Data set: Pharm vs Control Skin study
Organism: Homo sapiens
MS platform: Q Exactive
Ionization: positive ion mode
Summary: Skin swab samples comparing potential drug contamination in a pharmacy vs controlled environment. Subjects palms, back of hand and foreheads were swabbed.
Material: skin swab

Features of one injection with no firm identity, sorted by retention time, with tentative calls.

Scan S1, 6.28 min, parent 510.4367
57.070;184 [C4H9+] | 69.071;32 | 71.086;156 [C5H11+] | 73.065;41 [C4H9O+] | 83.086;61 [C6H11+]
85.101;163 [C6H13+] | 87.044;28 | 89.060;999 | 91.890;39 | 97.102;48 [C7H13+]
117.091;29 | 133.086;382 | 159.206;22 | 177.113;109 | 283.177;91
299.296;33 | 493.410;45 [C27H57O7+ (NH3 lost)]
Annotation: Tentatively CCCCCCCCCCCCCCCOCCOCCOCCOCCOCCOCCO or a related isomer (C27H56O7, [M+NH4]+). (p = 0.52).
Candidates for C27H56O7 [M+NH4]+, with the chance of each: CCCCCCCCCCCCCCCOCCOCCOCCOCCOCCOCCO 34% | something else 66%

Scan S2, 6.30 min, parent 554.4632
55.055;51 [C4H7+] | 56.931;31 | 57.070;280 [C4H9+] | 71.086;253 [C5H11+] | 73.065;47 [C4H9O+]
83.086;38 | 85.101;230 [C6H13+] | 89.060;999 | 97.101;58 [C7H13+] | 117.091;54 [C6H13O2+]
133.086;485 | 177.113;136 | 184.165;35 | 238.079;34
Annotation: Tentatively CCCCCCCCCCCCCCCOCCOCCOCCOCCOCCOCCOCCO or a related isomer (C29H60O8, [M+NH4]+). (p = 0.64).
Candidates for C29H60O8 [M+NH4]+, with the chance of each: CCCCCCCCCCCCCCCOCCOCCOCCOCCOCCOCCOCCO 64% | something else 36%

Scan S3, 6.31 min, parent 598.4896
57.070;161 [C4H9+] | 71.086;196 [C5H11+] | 73.065;58 [C4H9O+] | 85.102;197 [C6H13+] | 87.044;402 [C4H7O2+]
89.060;999 | 91.891;84 | 117.091;76 [C6H13O2+] | 133.086;339 | 147.012;45
177.112;135 | 501.043;42
Annotation: Tentatively CCCCCCCCCCCCCCCOCCOCCOCCOCCOCCOCCOCCOCCO or a related isomer (C31H64O9, [M+NH4]+). (p = 0.63).
Candidates for C31H64O9 [M+NH4]+, with the chance of each: CCCCCCCCCCCCCCCOCCOCCOCCOCCOCCOCCOCCOCCO 63% | something else 37%

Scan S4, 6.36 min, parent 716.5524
57.070;271 [C4H9+] | 69.070;37 | 71.086;299 [C5H11+] | 73.065;77 [C4H9O+] | 83.086;27
85.101;181 [C6H13+] | 87.044;106 [C4H7O2+] | 89.060;999 [C4H9O2+] | 91.893;30 | 97.101;49 [C7H13+]
117.091;72 [C6H13O2+] | 131.070;30 | 133.086;488 [C6H13O3+] | 177.112;102 [C8H17O4+] | 285.280;22
Annotation: Tentatively CCCCCCCCCCCCCCOCCOCCOCCOCCOCCOCCOCCOCCOCCOCCOCCO or a related isomer (C36H74O12, [M+NH4]+). (p = 0.57).
Candidates for C36H74O12 [M+NH4]+, with the chance of each: CCCCCCCCCCCCCCOCCOCCOCCOCCOCCOCCOCCOCCOCCOCCOCCO 57% | something else 43%

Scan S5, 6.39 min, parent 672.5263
57.070;267 [C4H9+] | 69.070;40 [C5H9+] | 71.086;262 [C5H11+] | 73.065;82 [C4H9O+] | 83.086;44 [C6H11+]
85.101;168 [C6H13+] | 87.044;79 [C4H7O2+] | 89.060;999 [C4H9O2+] | 97.101;47 [C7H13+] | 111.117;21
117.091;77 [C6H13O2+] | 133.086;445 [C6H13O3+] | 177.112;113 [C8H17O4+] | 285.280;25
Annotation: Tentatively CCCCCCCCCCCCCCOCCOCCOCCOCCOCCOCCOCCOCCOCCOCCO or a related isomer (C34H70O11, [M+NH4]+). Class: Organooxygen compounds. (p = 0.60).
Candidates for C34H70O11 [M+NH4]+, with the chance of each: CCCCCCCCCCCCCCOCCOCCOCCOCCOCCOCCOCCOCCOCCOCCO 60% | something else 40%

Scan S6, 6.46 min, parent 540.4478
57.070;253 [C4H9+] | 71.086;251 [C5H11+] | 73.066;59 [C4H9O+] | 85.102;157 [C6H13+] | 89.060;999
97.102;63 [C7H13+] | 133.086;356 | 133.095;48 | 177.112;91 | 211.999;42
269.857;44
Annotation: Tentatively CCCCCCCCCCCCCCOCCOCCOCCOCCOCCOCCOCCO or a related isomer (C28H58O8, [M+NH4]+). (p = 0.52).
Candidates for C28H58O8 [M+NH4]+, with the chance of each: CCCCCCCCCCCCCCOCCOCCOCCOCCOCCOCCOCCO 41% | something else 59%

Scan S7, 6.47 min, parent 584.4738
57.070;185 [C4H9+] | 71.086;245 [C5H11+] | 73.065;67 [C4H9O+] | 83.086;41 [C6H11+] | 85.102;156 [C6H13+]
87.044;63 [C4H7O2+] | 89.060;999 [C4H9O2+] | 91.076;38 | 91.891;50 | 97.101;66 [C7H13+]
117.091;53 [C6H13O2+] | 119.082;32 | 133.086;510 [C6H13O3+] | 177.113;142 [C8H17O4+] | 189.939;33
224.267;33 | 285.281;35 | 425.500;30
Annotation: Tentatively CCCCCCCCCCCCCCOCCOCCOCCOCCOCCOCCOCCOCCO or a related isomer (C30H62O9, [M+NH4]+). Class: Organooxygen compounds. (p = 0.61).
Candidates for C30H62O9 [M+NH4]+, with the chance of each: CCCCCCCCCCCCCCOCCOCCOCCOCCOCCOCCOCCOCCO 61% | something else 39%

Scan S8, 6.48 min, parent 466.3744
57.070;56 [C4H9+] | 68.954;40 | 71.086;47 [C5H11+] | 78.113;107 | 87.044;999 [C4H7O2+]
269.162;52 | 270.275;53
Annotation: Ion C24H52NO7+, likely [M+NH4]+ of C24H48O7; structure open. This scan alone may not settle the call. (p = 0.82).
Candidates for C24H48O7 [M+NH4]+, with the chance of each: CCCCCCCCCCCCOCCOCCOCCOCCOCCOC(C)=O 29% | CCCCCCCCCCCCCCOCCOCCOCCOCCOCC(=O)O 10% | something else 61%

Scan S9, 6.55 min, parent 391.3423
57.070;267 [C4H9+] | 69.070;21 | 71.086;272 [C5H11+] | 73.065;31 | 83.086;35
85.101;145 [C6H13+] | 89.060;999 | 97.101;34 | 107.071;39 | 133.086;307
149.024;43 | 151.097;54 [C6H15O4+] | 177.113;40 | 195.123;143 [C8H19O5+ (C14H28 lost)] | 391.343;31 [precursor]
Annotation: Tentatively 2-[2-[2-(2-tetradecoxyethoxy)ethoxy]ethoxy]ethanol, CCCCCCCCCCCCCCOCCOCCOCCOCCO or a related isomer (C22H46O5, [M+H]+). Class: Organooxygen compounds. (p = 0.65).
Candidates for C22H46O5 [M+H]+, with the chance of each: 2-[2-[2-(2-tetradecoxyethoxy)ethoxy]ethoxy]ethanol, CCCCCCCCCCCCCCOCCOCCOCCOCCO 65% | something else 35%

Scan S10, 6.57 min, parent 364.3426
57.070;251 [C4H9+] | 69.070;26 | 71.086;260 [C5H11+] | 73.065;23 | 85.101;170 [C6H13+]
89.060;999 | 97.101;22 | 107.070;59 [C4H11O3+] | 133.086;245 | 151.097;544 [C6H15O4+]
347.316;125 [C20H43O4+ (NH3 lost)]
Annotation: Tentatively 2-[2-(2-tetradecoxyethoxy)ethoxy]ethanol, CCCCCCCCCCCCCCOCCOCCOCCO or a related isomer (C20H42O4, [M+NH4]+). Class: Organooxygen compounds. (p = 0.53).
Candidates for C20H42O4 [M+NH4]+, with the chance of each: 2-[2-(2-tetradecoxyethoxy)ethoxy]ethanol, CCCCCCCCCCCCCCOCCOCCOCCO 36% | something else 64%

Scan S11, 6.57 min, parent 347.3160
57.070;327 [C4H9+] | 69.070;25 | 71.086;261 [C5H11+] | 85.101;185 [C6H13+] | 89.060;999
107.070;41 [C4H11O3+] | 133.086;160 | 151.097;239 [C6H15O4+ (C14H28 lost)]
Annotation: Tentatively 2-[2-(2-tetradecoxyethoxy)ethoxy]ethanol, CCCCCCCCCCCCCCOCCOCCOCCO or a related isomer (C20H42O4, [M+H]+). (p = 0.53).
Candidates for C20H42O4 [M+H]+, with the chance of each: 2-[2-(2-tetradecoxyethoxy)ethoxy]ethanol, CCCCCCCCCCCCCCOCCOCCOCCO 41% | something else 59%

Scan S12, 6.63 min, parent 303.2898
57.070;577 [C4H9+] | 71.086;442 [C5H11+] | 85.101;283 [C6H13+] | 89.060;999 | 91.889;51
91.894;62 | 107.070;665 [C4H11O3+ (C14H28 lost)] | 176.973;46
Annotation: Tentatively 2-(2-tetradecoxyethoxy)ethanol, CCCCCCCCCCCCCCOCCOCCO or a related isomer (C18H38O3, [M+H]+). (p = 0.51).
Candidates for C18H38O3 [M+H]+, with the chance of each: 2-(2-tetradecoxyethoxy)ethanol, CCCCCCCCCCCCCCOCCOCCO 38% | something else 62%

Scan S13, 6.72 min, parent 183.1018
67.055;71 [C5H7+ (C5H8O3 lost)] | 72.938;120 | 91.894;97 | 95.049;202 [C6H7O+ (C4H8O2 lost)] | 95.086;221 [C7H11+ (C3H4O3 lost)]
109.065;73 [C7H9O+ (C3H6O2 lost)] | 109.101;117 [C8H13+ (C2H2O3 lost)] | 113.964;999 | 123.044;202 [C7H7O2+ (C3H8O lost)] | 123.081;508 [C8H11O+ (C2H4O2 lost)]
125.060;199 [C7H9O2+ (C3H6O lost)] | 131.975;267 | 137.096;160 [C9H13O+ (CH2O2 lost)] | 141.959;180 | 147.081;70 [C10H11O+ (2 H2O lost)]
155.071;111 [C8H11O3+ (C2H4 lost)] | 159.970;105 | 165.091;177 [C10H13O2+ (H2O lost)]
Annotation: Ion C10H15O3+, likely [M+H]+ of C10H14O3; structure open. (p = 0.80)

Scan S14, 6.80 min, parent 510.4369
57.023;36 | 57.070;229 [C4H9+] | 71.086;284 [C5H11+] | 73.065;69 [C4H9O+] | 83.087;46
85.102;158 [C6H13+] | 87.929;35 | 89.060;999 | 91.892;82 | 97.102;63 [C7H13+]
133.086;354 | 177.113;105 | 283.176;91 [C12H27O7+] | 291.965;48 | 293.093;44
399.440;44 | 493.409;46 [C27H57O7+ (NH3 lost)]
Annotation: Tentatively CCCCCCCCCCCCCCCOCCOCCOCCOCCOCCOCCO or a related isomer (C27H56O7, [M+NH4]+). (p = 0.64).
Candidates for C27H56O7 [M+NH4]+, with the chance of each: CCCCCCCCCCCCCCCOCCOCCOCCOCCOCCOCCO 64% | something else 36%

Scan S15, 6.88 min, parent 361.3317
57.070;241 [C4H9+] | 71.086;285 [C5H11+] | 74.933;76 | 78.108;63 | 78.112;134
85.102;143 [C6H13+] | 89.060;999 | 133.086;179 | 151.097;386 [C6H15O4+] | 159.941;63
Annotation: Tentatively 2-[2-(2-pentadecoxyethoxy)ethoxy]ethanol, CCCCCCCCCCCCCCCOCCOCCOCCO or a related isomer (C21H44O4, [M+H]+). Class: Organooxygen compounds. (p = 0.52).
Candidates for C21H44O4 [M+H]+, with the chance of each: 2-[2-(2-pentadecoxyethoxy)ethoxy]ethanol, CCCCCCCCCCCCCCCOCCOCCOCCO 38% | something else 62%

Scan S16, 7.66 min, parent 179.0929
53.939;61 | 61.013;55 | 76.028;54 | 78.087;82 | 78.091;125
95.060;140 [C5H7N2+ (C3H4N2O lost)] | 96.867;55 | 100.047;62 | 120.056;79 [C6H6N3+ (C2H5NO lost)] | 129.899;64
137.082;999 [C6H9N4+ (C2H2O lost)] | 159.071;68 | 179.093;215 [precursor]
Annotation: Ion C8H11N4O+, likely [M+H]+ of C8H10N4O; structure open. (p = 0.79)

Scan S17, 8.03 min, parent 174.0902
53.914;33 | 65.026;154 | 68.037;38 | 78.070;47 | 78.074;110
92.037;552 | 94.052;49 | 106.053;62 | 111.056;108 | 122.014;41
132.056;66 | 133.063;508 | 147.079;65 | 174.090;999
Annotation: Losses from the precursor: HCN to 147.079. Small ions: 132.056 C7H6N3+. Formula: undetermined. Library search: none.

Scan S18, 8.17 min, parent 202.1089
78.061;74 | 78.064;47 | 78.067;36 | 79.030;58 [C4H3N2+ (C6H9N3 lost)] | 93.045;100 [C5H5N2+ (C5H7N3 lost)]
98.973;43 | 102.855;39 | 120.056;189 [C6H6N3+ (C4H6N2 lost)] | 161.082;999 [C8H9N4+ (C2H3N lost)] | 179.093;151
193.972;39 | 202.110;207 [precursor]
Annotation: Composition C10H12N5+; not identified further. This scan alone may not settle the call. (p = 0.98)

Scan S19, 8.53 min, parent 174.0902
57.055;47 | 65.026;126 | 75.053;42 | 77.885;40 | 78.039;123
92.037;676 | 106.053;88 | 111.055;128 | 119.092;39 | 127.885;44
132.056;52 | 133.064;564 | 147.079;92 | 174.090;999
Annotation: Losses from the precursor: HCN to 147.079. Formula: undetermined. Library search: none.

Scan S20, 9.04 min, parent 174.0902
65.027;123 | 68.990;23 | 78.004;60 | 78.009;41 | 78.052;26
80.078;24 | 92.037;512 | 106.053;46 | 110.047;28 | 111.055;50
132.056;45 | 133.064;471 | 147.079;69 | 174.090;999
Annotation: Losses from the precursor: HCN to 147.079. Small ions: 132.056 C7H6N3+. Formula: undetermined. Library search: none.

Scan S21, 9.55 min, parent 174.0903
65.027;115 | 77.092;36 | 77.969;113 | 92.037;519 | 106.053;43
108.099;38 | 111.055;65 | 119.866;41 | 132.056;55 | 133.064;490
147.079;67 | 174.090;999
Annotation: Losses from the precursor: HCN to 147.079. Small ions: 132.056 C7H6N3+. Formula: undetermined. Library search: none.

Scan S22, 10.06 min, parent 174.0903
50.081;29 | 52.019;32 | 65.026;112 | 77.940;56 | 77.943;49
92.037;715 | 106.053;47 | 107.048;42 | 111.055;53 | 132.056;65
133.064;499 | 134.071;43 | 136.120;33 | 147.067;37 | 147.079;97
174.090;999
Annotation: Losses from the precursor: HCN to 147.079. Small ions: 147.067 C7H7N4+, 134.071 C7H8N3+, 132.056 C7H6N3+. Formula: undetermined. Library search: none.

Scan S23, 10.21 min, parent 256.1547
60.045;109 [C2H6NO+ (C11H16O3 lost)] | 95.086;257 [C7H11+ (C6H11NO4 lost)] | 97.065;241 [C6H9O+ (C7H13NO3 lost)] | 98.060;152 [C5H8NO+ (C8H14O3 lost)] | 100.076;259 [C5H10NO+ (C8H12O3 lost)]
109.101;169 [C8H13+ (C5H9NO4 lost)] | 121.101;70 [C9H13+ (C4H9NO4 lost)] | 123.080;416 [C8H11O+ (C5H11NO3 lost)] | 137.096;787 [C9H13O+ (C4H9NO3 lost)] | 138.092;83 [C8H12NO+ (C5H10O3 lost)]
139.075;290 [C8H11O2+ (C5H11NO2 lost)] | 154.123;101 [C9H16NO+ (C4H6O3 lost)] | 167.086;277 [C13H11+ (H11NO4 lost)] | 179.107;231 [C11H15O2+ (C2H7NO2 lost)] | 196.133;159 [C11H18NO2+ (C2H4O2 lost)]
198.149;174 [C11H20NO2+ (C2H2O2 lost)] | 238.181;78 | 256.154;999 [precursor]
Annotation: Ion formula probably C13H22NO4+. (p = 0.81)

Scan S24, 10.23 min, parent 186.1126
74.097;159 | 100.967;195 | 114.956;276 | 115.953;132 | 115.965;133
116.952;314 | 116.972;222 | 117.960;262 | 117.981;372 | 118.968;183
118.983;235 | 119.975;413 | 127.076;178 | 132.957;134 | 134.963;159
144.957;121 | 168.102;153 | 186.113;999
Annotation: Composition C9H16NO3+; not identified further. This scan alone may not settle the call.

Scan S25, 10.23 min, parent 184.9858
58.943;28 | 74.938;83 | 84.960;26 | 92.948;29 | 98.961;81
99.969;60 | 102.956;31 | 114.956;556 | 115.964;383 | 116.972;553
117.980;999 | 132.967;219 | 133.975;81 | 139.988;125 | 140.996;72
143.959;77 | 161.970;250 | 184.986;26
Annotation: Likely inorganic or metal-containing ion. (p = 0.80)
